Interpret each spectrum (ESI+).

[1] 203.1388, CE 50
picco 61.913 int. 26
picco 86.096 int. 100 <C5H12N+ (loss of C4H7NO3)>
picco 132.101 int. 26 <C6H14NO2+ (loss of C3H5NO)>
picco 167.149 int. 20
Assignment: Likely formula C9H18N2O3 ([M+H]+, ion C9H19N2O3+). Class: Carboxylic acids and derivatives. Confidence 0.89. Retention 12.8 min.
Possible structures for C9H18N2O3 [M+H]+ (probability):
  Ala-Ile, CCC(C)C(NC(=O)C(C)N)C(=O)O: 30%
  Ala-Leu, CC(C)CC(NC(=O)C(C)N)C(=O)O: 13%
  Leu-ala, CC(C)CC(N)C(=O)NC(C)C(=O)O: 4%
  not listed: 53%

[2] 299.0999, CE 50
picco 61.076 int. 13 <C2H9N2+>
picco 70.065 int. 33 <C4H8N+>
picco 86.096 int. 100 <C5H12N+>
picco 140.143 int. 14 <C9H18N+ (loss of C2H2KNO5)>
Assignment: Tentatively Leu-Glu, CC(C)CC(N)C(=O)NC(CCC(=O)O)C(=O)O or a related isomer (C11H20N2O5, [M+K]+). Class: Carboxylic acids and derivatives. This ion alone may not settle the call. Confidence 0.66. Retention 12.8 min.

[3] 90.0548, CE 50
picco 44.049 int. 100 <C2H6N+ (loss of CH2O2)>
picco 90.055 int. 4 <C3H8NO2+ precursor>
Assignment: [M+H]+ of C3H7NO2; best candidate, uncertain: Alanine, CC(N)C(=O)O. Class: Carboxylic acids and derivatives. Confidence 0.51. Retention 12.8 min.
Possible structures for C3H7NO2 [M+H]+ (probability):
  Alanine, CC(N)C(=O)O: 51%
  Sarcosine, CNCC(=O)O: 13%
  not listed: 36%

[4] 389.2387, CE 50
picco 61.898 int. 5
picco 69.070 int. 6 <C5H9+>
picco 70.065 int. 7 <C4H8N+>
picco 84.044 int. 8 <C4H6NO+>
picco 84.081 int. 100 <C5H10N+>
picco 86.097 int. 24 <C5H12N+>
picco 129.102 int. 54 <C6H13N2O+>
picco 147.113 int. 6 <C6H15N2O2+>
Assignment: Tentatively Lys-Ile-Glu, CCC(C)C(NC(=O)C(N)CCCCN)C(=O)NC(CCC(=O)O)C(=O)O or a related isomer (C17H32N4O6, [M+H]+). Class: Polypeptides. Confidence 0.51. Retention 12.8 min.
Possible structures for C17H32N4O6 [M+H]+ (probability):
  Lys-Ile-Glu, CCC(C)C(NC(=O)C(N)CCCCN)C(=O)NC(CCC(=O)O)C(=O)O: 30%
  Lys-Leu-Glu, CC(C)CC(NC(=O)C(N)CCCCN)C(=O)NC(CCC(=O)O)C(=O)O: 11%
  not listed: 59%

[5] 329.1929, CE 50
picco 50.060 int. 9
picco 60.056 int. 13
picco 70.065 int. 100 <C4H8N+>
picco 84.081 int. 20 <C5H10N+>
picco 127.086 int. 16 <C6H11N2O+>
picco 175.119 int. 15 <C6H15N4O2+ (loss of C7H10N2O2)>
picco 220.821 int. 8
Assignment: Tentatively H-Gly-Pro-Arg-OH, NCC(=O)N1CCCC1C(=O)NC(CCCN=C(N)N)C(=O)O or a related isomer (C13H24N6O4, [M+H]+). Class: Polypeptides. Confidence 0.67. Retention 12.8 min.
Possible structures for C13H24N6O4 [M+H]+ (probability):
  H-Gly-Pro-Arg-OH, NCC(=O)N1CCCC1C(=O)NC(CCCN=C(N)N)C(=O)O: 67%
  not listed: 33%

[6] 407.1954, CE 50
picco 70.065 int. 9 <C4H8N+>
picco 84.081 int. 100 <C5H10N+>
picco 85.084 int. 44
picco 129.103 int. 24 <C6H13N2O+>
picco 130.106 int. 8
picco 250.199 int. 6
Assignment: Tentatively Lys-Glu-Met, CSCCC(NC(=O)C(CCC(=O)O)NC(=O)C(N)CCCCN)C(=O)O or a related isomer (C16H30N4O6S, [M+H]+). This scan alone may not settle the call. Confidence 0.57. Retention 12.8 min.
Possible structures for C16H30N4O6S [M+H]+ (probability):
  Lys-Glu-Met, CSCCC(NC(=O)C(CCC(=O)O)NC(=O)C(N)CCCCN)C(=O)O: 57%
  not listed: 43%

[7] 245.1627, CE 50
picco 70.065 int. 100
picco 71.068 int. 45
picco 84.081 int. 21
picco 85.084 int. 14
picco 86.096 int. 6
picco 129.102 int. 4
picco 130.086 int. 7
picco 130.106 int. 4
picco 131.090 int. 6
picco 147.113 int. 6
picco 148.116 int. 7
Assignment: Fragments with one fitting formula: 130.086 C6H12NO2+, 86.096 C5H12N+, 84.081 C5H10N+, 70.065 C4H8N+. Possible markers: 84.081 (lysine or pipecolate immonium), 70.065 (proline immonium). No formula scored well. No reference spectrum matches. The spectrum may be mixed. Retention 12.8 min.

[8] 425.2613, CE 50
picco 52.050 int. 8
picco 70.065 int. 25 <C4H8N+>
picco 83.060 int. 7 <C4H7N2+>
picco 84.081 int. 9 <C5H10N+>
picco 110.071 int. 100 <C5H8N3+>
picco 116.071 int. 10 <C5H10NO2+>
picco 116.856 int. 8
picco 166.906 int. 8
picco 175.119 int. 20 <C6H15N4O2+>
picco 178.134 int. 23 <C10H16N3+>
picco 223.155 int. 25 <C11H19N4O+>
picco 359.408 int. 8
picco 425.263 int. 16 <C18H33N8O4+ precursor>
Assignment: Tentatively CC(C)CC(NC(=O)C(N)Cc1cnc[nH]1)C(=O)NC(CCCN=C(N)N)C(=O)O or a related isomer (C18H32N8O4, [M+H]+). Class: Polypeptides. Confidence 0.52. Retention 12.8 min.
Possible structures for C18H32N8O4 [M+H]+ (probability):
  CC(C)CC(NC(=O)C(N)Cc1cnc[nH]1)C(=O)NC(CCCN=C(N)N)C(=O)O: 16%
  histidylisoleucylarginine, CCC(C)C(NC(=O)C(N)Cc1cnc[nH]1)C(=O)NC(CCCN=C(N)N)C(=O)O: 11%
  not listed: 73%

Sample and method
Source: Escherichia coli
Instrument: Thermo Orbitrap Exploris 240
Strain: clinical isolate
Time: 4 h
Treatment: untreated growth control
Material: culture supernatant
Dataset: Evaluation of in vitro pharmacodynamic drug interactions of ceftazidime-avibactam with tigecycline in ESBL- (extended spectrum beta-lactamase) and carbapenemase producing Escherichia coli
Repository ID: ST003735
